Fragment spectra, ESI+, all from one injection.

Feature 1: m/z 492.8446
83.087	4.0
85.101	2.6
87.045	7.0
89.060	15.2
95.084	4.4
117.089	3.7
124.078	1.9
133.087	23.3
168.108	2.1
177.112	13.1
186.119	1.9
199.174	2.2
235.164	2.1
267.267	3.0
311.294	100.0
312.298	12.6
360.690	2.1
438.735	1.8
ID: Small ions: 89.060 C4H9O2+, 87.045 C4H7O2+. Commonly read as 89.060 (polyethylene glycol unit), though other structures fit. RT = 7.9 min

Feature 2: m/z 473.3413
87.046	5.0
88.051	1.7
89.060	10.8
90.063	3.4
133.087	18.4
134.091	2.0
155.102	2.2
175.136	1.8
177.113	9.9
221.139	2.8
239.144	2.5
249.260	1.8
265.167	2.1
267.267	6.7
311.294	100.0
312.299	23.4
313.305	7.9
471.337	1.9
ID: [M+Na]+ of C31H46O2; probably Phylloquinone, CC(=CCC1=C(C)C(=O)c2ccccc2C1=O)CCCC(C)CCCC(C)CCCC(C)C or a near isomer. This scan alone may not settle the call. Confidence 0.76. RT = 7.9 min.
Peaks:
  311.294 C20H39O2+ loss of C11H7Na
  267.267 C18H35O+
Possible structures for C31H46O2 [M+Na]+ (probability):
  41% Phylloquinone, CC(=CCC1=C(C)C(=O)c2ccccc2C1=O)CCCC(C)CCCC(C)CCCC(C)C
  59% something else

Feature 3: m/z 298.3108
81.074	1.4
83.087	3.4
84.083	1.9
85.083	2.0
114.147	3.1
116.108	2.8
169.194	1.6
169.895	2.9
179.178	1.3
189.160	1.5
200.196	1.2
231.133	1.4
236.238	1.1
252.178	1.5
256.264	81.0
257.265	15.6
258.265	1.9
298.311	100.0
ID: [M+H]+ of C19H39NO; a weak lead is N-ethylheptadecanamide, CCCCCCCCCCCCCCCCC(=O)NCC or something close to it. Likely class: Fatty Acyls. This scan alone may not settle the call. Confidence 0.50. RT = 7.9 min.
Peaks:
  298.311 C19H40NO+ precursor
  256.264 C16H34NO+ loss of C3H6

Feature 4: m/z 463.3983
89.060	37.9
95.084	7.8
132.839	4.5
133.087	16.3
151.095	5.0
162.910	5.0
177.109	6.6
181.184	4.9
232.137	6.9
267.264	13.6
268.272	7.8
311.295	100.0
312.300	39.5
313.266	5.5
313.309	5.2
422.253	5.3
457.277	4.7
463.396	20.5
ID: Tentative composition C26H55O6+. RT = 7.9 min

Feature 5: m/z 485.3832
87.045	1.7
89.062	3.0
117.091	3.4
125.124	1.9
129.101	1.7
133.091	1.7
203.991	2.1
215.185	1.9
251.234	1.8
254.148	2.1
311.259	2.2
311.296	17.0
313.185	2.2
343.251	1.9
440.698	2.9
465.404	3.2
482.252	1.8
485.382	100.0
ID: Tentative composition C28H53O6+. This scan alone may not settle the call. RT = 7.9 min

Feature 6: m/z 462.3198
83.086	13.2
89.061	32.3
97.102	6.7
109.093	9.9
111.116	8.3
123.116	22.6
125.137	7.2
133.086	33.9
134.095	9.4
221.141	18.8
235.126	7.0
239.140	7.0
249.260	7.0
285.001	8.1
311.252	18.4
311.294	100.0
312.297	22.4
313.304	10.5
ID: Tentative composition C27H44NO5+. This scan alone may not settle the call. Confidence 0.82. RT = 7.9 min.
Peaks:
  311.294 C20H39O2+ loss of C7H5NO3
  123.116 C9H15+
  111.116 C8H15+
  83.086 C6H11+

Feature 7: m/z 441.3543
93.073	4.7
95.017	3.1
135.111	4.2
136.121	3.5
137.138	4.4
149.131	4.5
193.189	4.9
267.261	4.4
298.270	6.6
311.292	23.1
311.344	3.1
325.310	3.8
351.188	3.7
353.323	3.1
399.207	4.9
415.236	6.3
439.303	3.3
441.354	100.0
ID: Tentative composition C26H49O5+. This scan alone may not settle the call. RT = 7.9 min

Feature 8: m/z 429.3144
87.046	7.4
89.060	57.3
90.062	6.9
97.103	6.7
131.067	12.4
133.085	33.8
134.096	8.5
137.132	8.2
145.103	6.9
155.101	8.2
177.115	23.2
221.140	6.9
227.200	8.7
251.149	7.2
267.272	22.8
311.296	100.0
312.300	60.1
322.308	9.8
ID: Small ions: 137.132 C10H17+, 134.096 C9H12N+, 89.060 C4H9O2+. Commonly read as 89.060 (polyethylene glycol unit), though other structures fit. RT = 8.0 min

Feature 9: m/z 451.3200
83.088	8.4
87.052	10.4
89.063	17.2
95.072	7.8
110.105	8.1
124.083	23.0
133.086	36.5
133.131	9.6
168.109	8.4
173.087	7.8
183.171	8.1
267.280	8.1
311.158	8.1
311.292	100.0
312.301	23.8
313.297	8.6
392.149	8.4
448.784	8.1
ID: No confident match or formula. RT = 8.0 min

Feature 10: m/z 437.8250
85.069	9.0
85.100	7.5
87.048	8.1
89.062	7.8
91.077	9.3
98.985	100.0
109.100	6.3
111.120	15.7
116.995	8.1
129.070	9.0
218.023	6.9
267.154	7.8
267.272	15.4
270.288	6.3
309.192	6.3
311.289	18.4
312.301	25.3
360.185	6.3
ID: Small ions: 129.070 C10H9+, 109.100 C8H13+, 85.100 C6H13+. RT = 8.0 min

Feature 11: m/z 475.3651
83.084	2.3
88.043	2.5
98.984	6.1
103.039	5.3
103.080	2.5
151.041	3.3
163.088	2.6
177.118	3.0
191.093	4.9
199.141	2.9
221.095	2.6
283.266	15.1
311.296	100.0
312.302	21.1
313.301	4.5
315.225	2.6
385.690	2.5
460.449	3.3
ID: Tentative composition C26H51O7+. This scan alone may not settle the call. RT = 8.0 min

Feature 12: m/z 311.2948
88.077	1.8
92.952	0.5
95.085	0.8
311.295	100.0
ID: Tentative composition C20H39O2+. RT = 8.0 min

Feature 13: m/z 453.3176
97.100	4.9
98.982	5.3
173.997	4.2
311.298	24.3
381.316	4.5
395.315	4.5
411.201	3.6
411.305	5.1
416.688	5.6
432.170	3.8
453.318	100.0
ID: Tentative composition C24H46NaO6+. Another ion of the same compound would help confirm this. RT = 8.0 min

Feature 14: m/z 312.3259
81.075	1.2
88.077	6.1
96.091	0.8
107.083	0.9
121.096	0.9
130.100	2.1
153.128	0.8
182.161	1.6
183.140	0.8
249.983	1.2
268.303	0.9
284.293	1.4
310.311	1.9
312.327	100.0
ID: Tentative composition C20H42NO+. RT = 8.1 min

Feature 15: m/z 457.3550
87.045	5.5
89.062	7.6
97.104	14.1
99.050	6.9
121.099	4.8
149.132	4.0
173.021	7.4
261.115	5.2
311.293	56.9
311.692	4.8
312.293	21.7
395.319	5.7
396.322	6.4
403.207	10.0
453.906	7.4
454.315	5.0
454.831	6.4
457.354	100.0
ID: Tentative composition C26H49O6+. This scan alone may not settle the call. RT = 8.1 min

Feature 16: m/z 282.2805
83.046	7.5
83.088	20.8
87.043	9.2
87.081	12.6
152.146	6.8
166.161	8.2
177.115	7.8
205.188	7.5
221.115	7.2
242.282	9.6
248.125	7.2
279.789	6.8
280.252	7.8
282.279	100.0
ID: Tentative composition C18H36NO+. This scan alone may not settle the call. RT = 8.1 min

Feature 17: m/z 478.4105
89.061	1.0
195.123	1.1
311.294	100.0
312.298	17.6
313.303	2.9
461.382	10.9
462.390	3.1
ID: Ion formula C26H56NO6+; adduct and structure open. Much of the strong signal is not assigned to this ion. RT = 8.2 min

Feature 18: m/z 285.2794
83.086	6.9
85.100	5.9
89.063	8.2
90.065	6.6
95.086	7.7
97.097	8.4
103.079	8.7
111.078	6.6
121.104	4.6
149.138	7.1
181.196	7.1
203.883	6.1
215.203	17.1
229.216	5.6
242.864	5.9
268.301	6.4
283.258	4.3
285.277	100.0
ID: Ion formula C18H37O2+; adduct and structure open. RT = 8.2 min

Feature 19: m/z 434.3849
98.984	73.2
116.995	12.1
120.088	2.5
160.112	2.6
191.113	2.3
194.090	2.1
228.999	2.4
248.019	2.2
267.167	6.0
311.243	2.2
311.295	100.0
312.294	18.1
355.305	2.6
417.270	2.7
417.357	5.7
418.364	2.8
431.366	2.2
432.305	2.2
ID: Ion formula C24H52NO5+; adduct and structure open. Much of the strong signal is not assigned to this ion. RT = 8.2 min

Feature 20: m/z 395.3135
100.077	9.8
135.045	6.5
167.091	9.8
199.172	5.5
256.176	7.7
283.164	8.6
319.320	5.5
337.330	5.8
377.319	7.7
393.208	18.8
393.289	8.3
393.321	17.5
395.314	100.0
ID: Tentative composition C24H43O4+. This scan alone may not settle the call. RT = 8.2 min

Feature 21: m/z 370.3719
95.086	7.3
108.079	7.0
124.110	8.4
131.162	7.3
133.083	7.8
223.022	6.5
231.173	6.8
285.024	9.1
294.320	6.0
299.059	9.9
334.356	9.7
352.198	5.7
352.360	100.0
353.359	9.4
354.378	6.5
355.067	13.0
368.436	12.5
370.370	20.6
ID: Neutral losses: H2O to 352.360. Small ions: 95.086 C7H11+. RT = 8.3 min

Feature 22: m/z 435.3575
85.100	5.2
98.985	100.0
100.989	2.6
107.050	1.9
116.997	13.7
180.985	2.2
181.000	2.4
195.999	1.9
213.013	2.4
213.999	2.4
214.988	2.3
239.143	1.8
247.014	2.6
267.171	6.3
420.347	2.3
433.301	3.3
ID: C24H52O4P+; most likely C24H51O4P as [M+H]+. No structure assigned. Likely class: Organic phosphoric acids and derivatives. Confidence 0.76. RT = 8.3 min.
Peaks:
  267.171 C12H28O4P+ loss of C12H24
  98.985 H4O4P+
  85.100 C6H13+
Possible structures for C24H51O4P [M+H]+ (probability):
  29% didodecyl hydrogen phosphate, CCCCCCCCCCCCOP(=O)(O)OCCCCCCCCCCCC
  10% dodecyl dihexyl phosphate, CCCCCCCCCCCCOP(=O)(OCCCCCC)OCCCCCC
  5% Tris(2-ethylhexyl)phosphate, CCCCC(CC)COP(=O)(OCC(CC)CCCC)OCC(CC)CCCC
  4% bis(2-butyloctyl) hydrogen phosphate, CCCCCCC(CCCC)COP(=O)(O)OCC(CCCC)CCCCCC
  3% trioctyl phosphate, CCCCCCCCOP(=O)(OCCCCCCCC)OCCCCCCCC
  49% something else

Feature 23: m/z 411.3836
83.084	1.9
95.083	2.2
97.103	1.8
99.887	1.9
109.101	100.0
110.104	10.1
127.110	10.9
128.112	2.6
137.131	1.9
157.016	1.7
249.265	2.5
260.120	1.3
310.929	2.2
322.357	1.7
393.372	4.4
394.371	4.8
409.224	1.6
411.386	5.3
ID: Tentative composition C26H51O3+. This scan alone may not settle the call. Confidence 0.84. RT = 8.4 min.
Peaks:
  411.386 C26H51O3+ precursor
  393.372 C26H49O2+ loss of H2O
  109.101 C8H13+

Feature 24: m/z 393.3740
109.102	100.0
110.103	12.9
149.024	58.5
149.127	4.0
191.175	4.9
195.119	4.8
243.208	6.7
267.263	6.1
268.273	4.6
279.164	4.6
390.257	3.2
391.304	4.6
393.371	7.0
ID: Tentative composition C26H49O2+. This scan alone may not settle the call. Confidence 0.89. RT = 8.4 min.
Peaks:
  393.371 C26H49O2+ precursor
  109.102 C8H13+

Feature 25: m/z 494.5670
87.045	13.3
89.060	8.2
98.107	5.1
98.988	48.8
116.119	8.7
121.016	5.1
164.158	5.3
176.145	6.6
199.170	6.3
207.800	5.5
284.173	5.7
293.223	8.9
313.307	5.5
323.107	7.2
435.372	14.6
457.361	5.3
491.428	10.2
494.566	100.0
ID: Small ions: 89.060 C4H9O2+. Commonly read as 89.060 (polyethylene glycol unit), though other structures fit. RT = 8.5 min

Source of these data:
Source: Homo sapiens
Mass spectrometer: maXis impact HD
Preparation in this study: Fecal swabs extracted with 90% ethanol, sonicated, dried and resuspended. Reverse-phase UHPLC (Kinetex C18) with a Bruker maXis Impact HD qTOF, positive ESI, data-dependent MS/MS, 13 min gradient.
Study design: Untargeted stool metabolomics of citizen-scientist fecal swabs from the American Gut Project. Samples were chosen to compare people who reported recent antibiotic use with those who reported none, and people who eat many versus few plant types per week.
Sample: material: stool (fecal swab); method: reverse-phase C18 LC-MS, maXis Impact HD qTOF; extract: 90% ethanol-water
Title: American Gut Phase 1 - Metabolomics
Tags: human, stool, fecal, metabolome
